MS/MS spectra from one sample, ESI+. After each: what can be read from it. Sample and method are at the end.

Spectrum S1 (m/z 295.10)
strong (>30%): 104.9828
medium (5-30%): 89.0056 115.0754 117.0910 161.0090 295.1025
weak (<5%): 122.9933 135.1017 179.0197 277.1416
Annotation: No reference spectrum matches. No confident formula. RT 5.6 min.

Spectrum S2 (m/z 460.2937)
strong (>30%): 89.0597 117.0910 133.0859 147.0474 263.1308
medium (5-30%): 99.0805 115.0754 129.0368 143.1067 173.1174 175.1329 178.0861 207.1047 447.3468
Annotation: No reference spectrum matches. No confident formula. By mass alone: 89.0597 C4H9O2+. Possible markers: 89.0597 (polyethylene glycol unit). RT 5.0 min.

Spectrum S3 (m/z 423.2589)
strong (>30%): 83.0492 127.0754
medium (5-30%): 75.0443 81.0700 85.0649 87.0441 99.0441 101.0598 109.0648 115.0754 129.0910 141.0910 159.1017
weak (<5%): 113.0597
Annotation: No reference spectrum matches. No confident formula. By mass alone: 87.0441 C4H7O2+, 81.0700 C6H9+, 75.0443 C3H7O2+. RT 5.4 min.

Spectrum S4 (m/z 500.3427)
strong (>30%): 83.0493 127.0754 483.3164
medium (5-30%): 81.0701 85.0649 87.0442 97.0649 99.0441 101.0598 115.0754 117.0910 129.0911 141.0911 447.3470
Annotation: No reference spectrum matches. No confident formula. By mass alone: 87.0442 C4H7O2+, 83.0493 C5H7O+, 81.0701 C6H9+. RT 6.6 min.

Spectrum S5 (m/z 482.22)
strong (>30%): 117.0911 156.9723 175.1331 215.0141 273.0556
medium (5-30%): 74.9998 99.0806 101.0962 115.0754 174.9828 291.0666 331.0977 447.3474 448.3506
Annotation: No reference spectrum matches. No confident formula. By mass alone: 101.0962 C6H13O+, 99.0806 C6H11O+. RT 5.6 min.

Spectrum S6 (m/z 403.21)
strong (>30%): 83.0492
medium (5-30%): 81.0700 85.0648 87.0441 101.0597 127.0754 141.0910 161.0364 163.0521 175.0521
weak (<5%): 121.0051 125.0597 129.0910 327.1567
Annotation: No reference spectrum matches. No confident formula. By mass alone: 87.0441 C4H7O2+, 81.0700 C6H9+. RT 5.2 min.

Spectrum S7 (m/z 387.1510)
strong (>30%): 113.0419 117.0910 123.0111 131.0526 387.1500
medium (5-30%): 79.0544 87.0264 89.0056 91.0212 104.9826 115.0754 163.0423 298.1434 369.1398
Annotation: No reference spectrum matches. No confident formula. By mass alone: 79.0544 C6H7+. RT 5.0 min.

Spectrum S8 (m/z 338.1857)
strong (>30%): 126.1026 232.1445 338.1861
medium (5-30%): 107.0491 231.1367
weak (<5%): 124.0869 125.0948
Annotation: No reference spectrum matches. No confident formula. RT 5.4 min.

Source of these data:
Source given for the study: environmental samples
Acquired on: Q Exactive
Preparation in this study: Dissolved organic matter extracted by solid phase extraction (PPL); untargeted LC-MS/MS on a Q Exactive.
Setting: coral reef incubation experiment
Extract: solid phase extraction PPL
Material: coral reef dissolved organic matter (PPL extract)
Dataset: Coral reef DOM - REACTOME Hawaii 2017
